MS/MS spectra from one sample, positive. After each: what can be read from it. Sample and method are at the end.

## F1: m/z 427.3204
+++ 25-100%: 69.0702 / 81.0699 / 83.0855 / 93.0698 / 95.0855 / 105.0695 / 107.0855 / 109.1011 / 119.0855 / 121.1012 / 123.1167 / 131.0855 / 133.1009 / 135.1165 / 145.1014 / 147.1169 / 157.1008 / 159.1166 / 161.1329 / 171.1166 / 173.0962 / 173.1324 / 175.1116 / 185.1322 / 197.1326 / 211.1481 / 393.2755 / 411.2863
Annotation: Tentative composition C28H43O3+. Estimated probability 0.86. Eluted at 291 s.
Peaks: m/z 69.0702 C5H9+ | m/z 81.0699 C6H9+ | m/z 83.0855 C6H11+ | m/z 93.0698 C7H9+ | m/z 95.0855 C7H11+ | m/z 105.0695 C8H9+ | m/z 107.0855 C8H11+ | m/z 109.1011 C8H13+ | m/z 119.0855 C9H11+ | m/z 121.1012 C9H13+ | m/z 123.1167 C9H15+ | m/z 131.0855 C10H11+ | m/z 133.1009 C10H13+ | m/z 135.1165 C10H15+ | m/z 145.1014 C11H13+ | m/z 147.1169 C11H15+ | m/z 157.1008 C12H13+ | m/z 159.1166 C12H15+ | m/z 161.1329 C12H17+ | m/z 171.1166 C13H15+ | m/z 173.0962 C12H13O+ | m/z 173.1324 C13H17+ | m/z 175.1116 C12H15O+ | m/z 185.1322 C14H17+ | m/z 197.1326 C15H17+ | m/z 211.1481 C16H19+

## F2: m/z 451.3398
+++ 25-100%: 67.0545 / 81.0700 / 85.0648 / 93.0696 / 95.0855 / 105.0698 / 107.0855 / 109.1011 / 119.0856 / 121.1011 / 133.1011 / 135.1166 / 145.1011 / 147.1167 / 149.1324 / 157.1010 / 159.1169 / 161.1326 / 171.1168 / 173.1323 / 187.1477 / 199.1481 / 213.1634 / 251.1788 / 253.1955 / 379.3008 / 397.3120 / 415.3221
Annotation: Tentative composition C27H47O5+. This scan alone may not settle the call. Estimated probability 0.89. Eluted at 272 s.
Peaks: m/z 67.0545 C5H7+ | m/z 81.0700 C6H9+ | m/z 85.0648 C5H9O+ | m/z 93.0696 C7H9+ | m/z 95.0855 C7H11+ | m/z 105.0698 C8H9+ | m/z 107.0855 C8H11+ | m/z 109.1011 C8H13+ | m/z 119.0856 C9H11+ | m/z 121.1011 C9H13+ | m/z 133.1011 C10H13+ | m/z 135.1166 C10H15+ | m/z 145.1011 C11H13+ | m/z 147.1167 C11H15+ | m/z 149.1324 C11H17+ | m/z 157.1010 C12H13+ | m/z 159.1169 C12H15+ | m/z 161.1326 C12H17+ | m/z 171.1168 C13H15+ | m/z 173.1323 C13H17+ | m/z 187.1477 C14H19+ | m/z 199.1481 C15H19+ | m/z 213.1634 C16H21+ | m/z 379.3008 C27H39O+ loss of H8O4 | m/z 415.3221 C27H43O3+ loss of 2 H2O

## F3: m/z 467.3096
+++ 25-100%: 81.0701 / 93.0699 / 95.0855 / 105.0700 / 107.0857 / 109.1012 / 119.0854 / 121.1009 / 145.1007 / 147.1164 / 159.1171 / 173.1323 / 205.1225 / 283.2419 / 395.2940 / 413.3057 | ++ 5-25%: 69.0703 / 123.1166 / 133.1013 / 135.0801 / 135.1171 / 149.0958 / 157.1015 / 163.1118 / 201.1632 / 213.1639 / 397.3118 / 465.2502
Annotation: Small ions: 173.1323 C13H17+, 163.1118 C11H15O+, 159.1171 C12H15+, 157.1015 C12H13+, 149.0958 C10H13O+, 147.1164 C11H15+, 145.1007 C11H13+, 135.1171 C10H15+, 135.0801 C9H11O+, 133.1013 C10H13+, 123.1166 C9H15+, 121.1009 C9H13+, 119.0854 C9H11+, 109.1012 C8H13+, 107.0857 C8H11+, 105.0700 C8H9+, 95.0855 C7H11+, 93.0699 C7H9+, 81.0701 C6H9+, 69.0703 C5H9+. No confident formula. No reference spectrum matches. Eluted at 287 s.

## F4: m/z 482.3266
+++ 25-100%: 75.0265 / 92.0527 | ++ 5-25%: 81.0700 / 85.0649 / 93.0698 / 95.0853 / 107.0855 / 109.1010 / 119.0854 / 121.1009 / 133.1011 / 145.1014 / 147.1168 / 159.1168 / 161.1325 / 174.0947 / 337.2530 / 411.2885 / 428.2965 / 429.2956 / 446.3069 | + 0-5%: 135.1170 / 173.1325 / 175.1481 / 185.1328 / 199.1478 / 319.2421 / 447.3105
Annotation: [M+H]+ of C27H47NO4S; best candidate, uncertain: CSCCNC(=O)CCC(C)C1CCC2C3C(O)C(O)C4CC(O)CCC4(C)C3CCC12C. Estimated probability 0.55. Eluted at 286 s.
Candidates for C27H47NO4S [M+H]+, with the chance of each: CSCCNC(=O)CCC(C)C1CCC2C3C(O)C(O)C4CC(O)CCC4(C)C3CCC12C, p=0.55 | CSCCNC(=O)CCC(C)C1CCC2C3C(O)CC4CC(O)CCC4(C)C3CC(O)C12C, p=0.17 | other, p=0.28
Peaks: m/z 75.0265 C3H7S+ | m/z 81.0700 C6H9+ | m/z 85.0649 C5H9O+ | m/z 92.0527 C3H10NS+ | m/z 93.0698 C7H9+ | m/z 95.0853 C7H11+ | m/z 107.0855 C8H11+ | m/z 109.1010 C8H13+ | m/z 119.0854 C9H11+ | m/z 121.1009 C9H13+ | m/z 133.1011 C10H13+ | m/z 135.1170 C10H15+ | m/z 145.1014 C11H13+ | m/z 147.1168 C11H15+ | m/z 159.1168 C12H15+ | m/z 161.1325 C12H17+ | m/z 173.1325 C13H17+ | m/z 174.0947 C8H16NOS+ | m/z 175.1481 C13H19+ | m/z 185.1328 C14H17+ | m/z 199.1478 C15H19+ | m/z 319.2421 C24H31+ | m/z 337.2530 C24H33O+ | m/z 428.2965 C27H42NOS+ loss of 3 H2O | m/z 446.3069 C27H44NO2S+ loss of 2 H2O

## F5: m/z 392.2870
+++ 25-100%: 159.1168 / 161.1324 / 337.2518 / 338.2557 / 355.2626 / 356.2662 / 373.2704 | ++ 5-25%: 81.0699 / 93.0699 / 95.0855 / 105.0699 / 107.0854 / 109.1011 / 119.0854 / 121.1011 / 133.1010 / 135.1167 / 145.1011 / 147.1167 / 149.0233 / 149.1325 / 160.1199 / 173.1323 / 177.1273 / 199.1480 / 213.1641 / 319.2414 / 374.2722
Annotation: C24H39O4+; most likely C24H38O4 as [M+H]+. No structure assigned. The selected precursor is its M+1 isotope peak. Estimated probability 0.76. Eluted at 275 s.

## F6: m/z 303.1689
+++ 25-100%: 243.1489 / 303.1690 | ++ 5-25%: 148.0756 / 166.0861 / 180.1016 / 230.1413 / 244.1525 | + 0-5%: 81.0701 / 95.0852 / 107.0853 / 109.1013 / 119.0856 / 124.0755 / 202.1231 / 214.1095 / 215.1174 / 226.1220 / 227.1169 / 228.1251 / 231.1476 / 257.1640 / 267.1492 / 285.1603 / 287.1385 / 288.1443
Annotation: [M+H]+ of C17H22N2O3; a weak lead is CCC1=C(C)C(=O)NC1=Cc1[nH]c(C)c(CCC(=O)O)c1C or something close to it. Estimated probability 0.52. Eluted at 275 s.
Candidates for C17H22N2O3 [M+H]+, with the chance of each: CCC1=C(C)C(=O)NC1=Cc1[nH]c(C)c(CCC(=O)O)c1C, p=0.29 | CCC1=C(CC)C(=Cc2[nH]cc(CCC(=O)O)c2C)NC1=O, p=0.05 | CCC1=C(C)C(=O)NC1=Cc1cc(C)c(CCCC(=O)O)[nH]1, p=0.04 | other, p=0.62
Peaks: m/z 148.0756 C9H10NO+ | m/z 166.0861 C9H12NO2+ | m/z 180.1016 C10H14NO2+ | m/z 243.1489 C15H19N2O+ loss of C2H4O2 | m/z 285.1603 C17H21N2O2+ loss of H2O | m/z 303.1690 C17H23N2O3+ precursor

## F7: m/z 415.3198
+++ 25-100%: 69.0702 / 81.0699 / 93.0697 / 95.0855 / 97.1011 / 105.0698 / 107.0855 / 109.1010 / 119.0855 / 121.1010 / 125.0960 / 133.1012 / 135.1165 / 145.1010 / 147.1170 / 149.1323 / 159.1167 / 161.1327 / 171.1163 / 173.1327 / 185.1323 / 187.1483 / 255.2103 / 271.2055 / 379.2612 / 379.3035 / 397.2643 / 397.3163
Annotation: Small ions: 173.1327 C13H17+, 171.1163 C13H15+, 161.1327 C12H17+, 159.1167 C12H15+, 149.1323 C11H17+, 147.1170 C11H15+, 145.1010 C11H13+, 135.1165 C10H15+, 133.1012 C10H13+, 125.0960 C8H13O+, 121.1010 C9H13+, 119.0855 C9H11+, 109.1010 C8H13+, 107.0855 C8H11+, 105.0698 C8H9+, 97.1011 C7H13+, 95.0855 C7H11+, 93.0697 C7H9+, 81.0699 C6H9+, 69.0702 C5H9+. No confident formula. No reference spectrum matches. Eluted at 281 s.

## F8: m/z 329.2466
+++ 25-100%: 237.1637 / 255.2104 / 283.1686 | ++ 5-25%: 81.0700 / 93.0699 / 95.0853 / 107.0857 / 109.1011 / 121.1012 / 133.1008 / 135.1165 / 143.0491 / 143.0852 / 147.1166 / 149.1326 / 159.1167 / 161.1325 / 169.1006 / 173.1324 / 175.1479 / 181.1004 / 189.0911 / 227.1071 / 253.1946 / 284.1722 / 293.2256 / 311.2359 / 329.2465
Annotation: Composition C22H33O2+; not identified further. This ion alone may not settle the call. Estimated probability 0.92. Eluted at 273 s.
Peaks: m/z 81.0700 C6H9+ | m/z 93.0699 C7H9+ | m/z 95.0853 C7H11+ | m/z 107.0857 C8H11+ | m/z 109.1011 C8H13+ | m/z 121.1012 C9H13+ | m/z 133.1008 C10H13+ | m/z 135.1165 C10H15+ | m/z 143.0491 C10H7O+ | m/z 143.0852 C11H11+ | m/z 147.1166 C11H15+ | m/z 149.1326 C11H17+ | m/z 159.1167 C12H15+ | m/z 161.1325 C12H17+ | m/z 169.1006 C13H13+ | m/z 173.1324 C13H17+ | m/z 175.1479 C13H19+ | m/z 189.0911 C12H13O2+ | m/z 253.1946 C19H25+ loss of C3H8O2 | m/z 255.2104 C19H27+ loss of C3H6O2 | m/z 293.2256 C22H29+ loss of 2 H2O | m/z 311.2359 C22H31O+ loss of H2O | m/z 329.2465 C22H33O2+ precursor

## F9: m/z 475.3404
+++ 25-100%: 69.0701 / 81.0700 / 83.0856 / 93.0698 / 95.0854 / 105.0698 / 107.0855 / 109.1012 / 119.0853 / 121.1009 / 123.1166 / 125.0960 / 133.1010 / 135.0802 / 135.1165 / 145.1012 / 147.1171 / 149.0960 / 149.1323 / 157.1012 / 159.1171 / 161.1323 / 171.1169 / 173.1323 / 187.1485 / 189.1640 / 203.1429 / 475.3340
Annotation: Tentative composition C29H47O5+. Estimated probability 0.76. Eluted at 287 s.
Peaks: m/z 69.0701 C5H9+ | m/z 81.0700 C6H9+ | m/z 83.0856 C6H11+ | m/z 93.0698 C7H9+ | m/z 95.0854 C7H11+ | m/z 105.0698 C8H9+ | m/z 107.0855 C8H11+ | m/z 109.1012 C8H13+ | m/z 119.0853 C9H11+ | m/z 121.1009 C9H13+ | m/z 123.1166 C9H15+ | m/z 125.0960 C8H13O+ | m/z 133.1010 C10H13+ | m/z 135.0802 C9H11O+ | m/z 135.1165 C10H15+ | m/z 145.1012 C11H13+ | m/z 147.1171 C11H15+ | m/z 149.0960 C10H13O+ | m/z 149.1323 C11H17+ | m/z 157.1012 C12H13+ | m/z 159.1171 C12H15+ | m/z 161.1323 C12H17+ | m/z 171.1169 C13H15+ | m/z 173.1323 C13H17+ | m/z 187.1485 C14H19+ | m/z 189.1640 C14H21+ | m/z 203.1429 C14H19O+

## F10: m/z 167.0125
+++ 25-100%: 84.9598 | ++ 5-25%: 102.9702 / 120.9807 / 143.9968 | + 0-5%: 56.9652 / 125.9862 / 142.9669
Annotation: Probably not a sample metabolite as such: calcium adduct ion, CaC5H7N2O2+. Estimated probability 0.89. Eluted at 284 s.

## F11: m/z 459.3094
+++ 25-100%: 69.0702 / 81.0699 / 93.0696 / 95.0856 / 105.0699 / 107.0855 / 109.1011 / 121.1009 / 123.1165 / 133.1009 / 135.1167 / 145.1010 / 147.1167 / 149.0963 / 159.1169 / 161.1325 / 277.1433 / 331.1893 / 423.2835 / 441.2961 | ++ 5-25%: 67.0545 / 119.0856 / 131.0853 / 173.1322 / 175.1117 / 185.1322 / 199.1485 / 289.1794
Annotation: Composition C28H43O5+; not identified further. Estimated probability 0.92. Eluted at 284 s.
Peaks: m/z 67.0545 C5H7+ | m/z 69.0702 C5H9+ | m/z 81.0699 C6H9+ | m/z 93.0696 C7H9+ | m/z 95.0856 C7H11+ | m/z 105.0699 C8H9+ | m/z 107.0855 C8H11+ | m/z 109.1011 C8H13+ | m/z 119.0856 C9H11+ | m/z 121.1009 C9H13+ | m/z 123.1165 C9H15+ | m/z 131.0853 C10H11+ | m/z 133.1009 C10H13+ | m/z 135.1167 C10H15+ | m/z 145.1010 C11H13+ | m/z 147.1167 C11H15+ | m/z 149.0963 C10H13O+ | m/z 159.1169 C12H15+ | m/z 161.1325 C12H17+ | m/z 173.1322 C13H17+ | m/z 175.1117 C12H15O+ | m/z 185.1322 C14H17+ | m/z 199.1485 C15H19+ | m/z 277.1433 C16H21O4+ | m/z 289.1794 C18H25O3+ | m/z 331.1893 C20H27O4+

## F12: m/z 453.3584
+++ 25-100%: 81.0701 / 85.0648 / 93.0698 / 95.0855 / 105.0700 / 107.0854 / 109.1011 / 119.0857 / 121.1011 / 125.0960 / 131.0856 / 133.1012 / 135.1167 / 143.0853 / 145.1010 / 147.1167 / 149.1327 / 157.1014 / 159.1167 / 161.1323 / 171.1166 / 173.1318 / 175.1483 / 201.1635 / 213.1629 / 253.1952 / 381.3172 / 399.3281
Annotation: [M+H]+ of C27H48O5; a weak lead is 5beta-Bufol, CC(CCCC(C)(O)CO)C1CCC2C3C(O)CC4CC(O)CCC4(C)C3CC(O)C12C or something close to it. Estimated probability 0.55. Eluted at 292 s.
Peaks: m/z 81.0701 C6H9+ | m/z 85.0648 C5H9O+ | m/z 93.0698 C7H9+ | m/z 95.0855 C7H11+ | m/z 105.0700 C8H9+ | m/z 107.0854 C8H11+ | m/z 109.1011 C8H13+ | m/z 119.0857 C9H11+ | m/z 121.1011 C9H13+ | m/z 125.0960 C8H13O+ | m/z 131.0856 C10H11+ | m/z 133.1012 C10H13+ | m/z 135.1167 C10H15+ | m/z 143.0853 C11H11+ | m/z 145.1010 C11H13+ | m/z 147.1167 C11H15+ | m/z 149.1327 C11H17+ | m/z 157.1014 C12H13+ | m/z 159.1167 C12H15+ | m/z 161.1323 C12H17+ | m/z 171.1166 C13H15+ | m/z 173.1318 C13H17+ | m/z 175.1483 C13H19+ | m/z 201.1635 C15H21+ | m/z 213.1629 C16H21+

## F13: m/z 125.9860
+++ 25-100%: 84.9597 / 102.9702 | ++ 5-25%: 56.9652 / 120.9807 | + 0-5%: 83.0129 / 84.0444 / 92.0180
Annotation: Probably not a sample metabolite as such: calcium adduct ion, CaC3H4NO2+. Estimated probability 0.65. Eluted at 271 s.

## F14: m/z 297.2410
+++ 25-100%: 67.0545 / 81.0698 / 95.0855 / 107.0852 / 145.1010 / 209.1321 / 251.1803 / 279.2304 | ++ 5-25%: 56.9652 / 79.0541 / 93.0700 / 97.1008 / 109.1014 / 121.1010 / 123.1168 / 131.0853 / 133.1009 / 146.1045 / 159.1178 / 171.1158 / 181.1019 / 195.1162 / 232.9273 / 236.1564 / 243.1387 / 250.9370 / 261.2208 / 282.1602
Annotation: Tentative composition C18H33O3+. This scan alone may not settle the call. Estimated probability 0.76. Eluted at 271 s.
Peaks: m/z 67.0545 C5H7+ | m/z 79.0541 C6H7+ | m/z 81.0698 C6H9+ | m/z 93.0700 C7H9+ | m/z 95.0855 C7H11+ | m/z 97.1008 C7H13+ | m/z 107.0852 C8H11+ | m/z 109.1014 C8H13+ | m/z 121.1010 C9H13+ | m/z 123.1168 C9H15+ | m/z 131.0853 C10H11+ | m/z 133.1009 C10H13+ | m/z 145.1010 C11H13+ | m/z 261.2208 C18H29O+ loss of 2 H2O

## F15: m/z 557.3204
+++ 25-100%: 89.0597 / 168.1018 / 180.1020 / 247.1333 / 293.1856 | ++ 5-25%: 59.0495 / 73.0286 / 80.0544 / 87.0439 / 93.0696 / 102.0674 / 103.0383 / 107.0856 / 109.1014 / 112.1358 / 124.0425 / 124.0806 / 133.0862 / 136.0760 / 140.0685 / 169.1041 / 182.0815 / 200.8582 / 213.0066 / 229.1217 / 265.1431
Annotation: Small ions: 136.0760 C8H10NO+, 133.0862 C6H13O3+, 109.1014 C8H13+, 107.0856 C8H11+, 103.0383 C4H7O3+, 93.0696 C7H9+, 89.0597 C4H9O2+, 87.0439 C4H7O2+, 73.0286 C3H5O2+, 59.0495 C3H7O+. No confident formula. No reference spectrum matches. Eluted at 290 s.

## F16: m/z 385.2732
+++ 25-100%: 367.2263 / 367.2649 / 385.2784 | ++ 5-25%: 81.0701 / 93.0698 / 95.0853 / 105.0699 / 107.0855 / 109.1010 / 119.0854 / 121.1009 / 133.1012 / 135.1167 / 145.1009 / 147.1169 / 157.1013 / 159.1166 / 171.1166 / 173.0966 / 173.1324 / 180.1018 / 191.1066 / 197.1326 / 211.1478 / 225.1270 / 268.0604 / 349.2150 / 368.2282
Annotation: Tentative composition C25H37O3+. Estimated probability 0.75. Eluted at 283 s.
Candidates for C25H38O4 [M+H-H2O]+, with the chance of each: 5beta-Cholanic acid 3,7-dione methyl ester, COC(=O)CCC(C)C1CCC2C3C(=O)CC4CC(=O)CCC4(C)C3CCC12C, p=0.06 | Methyl 3,6-dioxo-5beta-cholan-24-oate, COC(=O)CCC(C)C1CCC2C3CC(=O)C4CC(=O)CCC4(C)C3CCC12C, p=0.04 | COC(=O)CCC(C)C1CCC2C3CCC4CC(O)CCC4(C)C3=CC(=O)C12C, p=0.03 | CC(CCC(=O)O)C1CCC2C3C(=C=O)CC4CC(O)CCC4(C)C3CCC12C, p=0.03 | other, p=0.84
Peaks: m/z 81.0701 C6H9+ | m/z 93.0698 C7H9+ | m/z 95.0853 C7H11+ | m/z 105.0699 C8H9+ | m/z 107.0855 C8H11+ | m/z 109.1010 C8H13+ | m/z 119.0854 C9H11+ | m/z 121.1009 C9H13+ | m/z 133.1012 C10H13+ | m/z 135.1167 C10H15+ | m/z 145.1009 C11H13+ | m/z 147.1169 C11H15+ | m/z 157.1013 C12H13+ | m/z 159.1166 C12H15+ | m/z 171.1166 C13H15+ | m/z 173.0966 C12H13O+ | m/z 173.1324 C13H17+ | m/z 191.1066 C12H15O2+ | m/z 197.1326 C15H17+ | m/z 211.1478 C16H19+ | m/z 225.1270 C16H17O+

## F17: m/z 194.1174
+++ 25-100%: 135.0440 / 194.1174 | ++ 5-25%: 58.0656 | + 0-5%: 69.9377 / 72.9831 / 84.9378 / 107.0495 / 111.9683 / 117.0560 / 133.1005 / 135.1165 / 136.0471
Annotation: [M]+ of C11H16NO2; best candidate, uncertain: (4-carboxyphenyl)methyl-trimethylazanium, C[N+](C)(C)Cc1ccc(C(=O)O)cc1. Estimated probability 0.58. Eluted at 287 s.
Candidates for C11H16NO2 [M]+, with the chance of each: (4-carboxyphenyl)methyl-trimethylazanium, C[N+](C)(C)Cc1ccc(C(=O)O)cc1, p=0.58 | (3-carboxyphenyl)methyl-trimethylazanium, C[N+](C)(C)Cc1cccc(C(=O)O)c1, p=0.06 | other, p=0.36
Peaks: m/z 58.0656 C3H8N+ | m/z 135.0440 C8H7O2+ loss of C3H9N | m/z 194.1174 C11H16NO2+ precursor

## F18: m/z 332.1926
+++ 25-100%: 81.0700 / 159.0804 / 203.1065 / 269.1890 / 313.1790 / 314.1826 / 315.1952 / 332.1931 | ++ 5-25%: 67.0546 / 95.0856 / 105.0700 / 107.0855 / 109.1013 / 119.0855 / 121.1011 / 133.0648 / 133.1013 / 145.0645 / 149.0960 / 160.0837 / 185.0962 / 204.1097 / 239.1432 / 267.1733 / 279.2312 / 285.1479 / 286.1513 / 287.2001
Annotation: [M+H]+ of C20H26O4; a weak lead is 15-Hydroxy-7-oxodehydroabietic acid, CC(C)(O)c1ccc2c(c1)C(=O)CC1C(C)(C(=O)O)CCCC21C or something close to it. The selected precursor is its M+1 isotope peak. Estimated probability 0.52. Eluted at 278 s.

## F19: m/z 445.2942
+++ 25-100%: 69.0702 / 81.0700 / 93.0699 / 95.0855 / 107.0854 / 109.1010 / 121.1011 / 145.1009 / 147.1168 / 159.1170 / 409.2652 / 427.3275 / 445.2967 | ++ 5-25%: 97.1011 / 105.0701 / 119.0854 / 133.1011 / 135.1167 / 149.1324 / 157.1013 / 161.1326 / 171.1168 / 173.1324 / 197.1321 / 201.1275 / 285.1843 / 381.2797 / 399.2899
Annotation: Composition C27H41O5+; not identified further. Estimated probability 0.96. Eluted at 287 s.
Peaks: m/z 69.0702 C5H9+ | m/z 81.0700 C6H9+ | m/z 93.0699 C7H9+ | m/z 95.0855 C7H11+ | m/z 97.1011 C7H13+ | m/z 105.0701 C8H9+ | m/z 107.0854 C8H11+ | m/z 109.1010 C8H13+ | m/z 119.0854 C9H11+ | m/z 121.1011 C9H13+ | m/z 133.1011 C10H13+ | m/z 135.1167 C10H15+ | m/z 145.1009 C11H13+ | m/z 147.1168 C11H15+ | m/z 149.1324 C11H17+ | m/z 157.1013 C12H13+ | m/z 159.1170 C12H15+ | m/z 161.1326 C12H17+ | m/z 171.1168 C13H15+ | m/z 173.1324 C13H17+ | m/z 197.1321 C15H17+ | m/z 201.1275 C14H17O+ | m/z 285.1843 C19H25O2+ | m/z 381.2797 C26H37O2+ loss of CH2O2 + H2O | m/z 399.2899 C26H39O3+ loss of CH2O2 | m/z 445.2967 C27H41O5+ precursor

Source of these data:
Organism or sample type: Rattus norvegicus
MS platform: maXis
Material: feces
Method: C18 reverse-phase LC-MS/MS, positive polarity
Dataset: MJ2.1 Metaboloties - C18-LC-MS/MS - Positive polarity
Tags: MJ2.1 metabolites
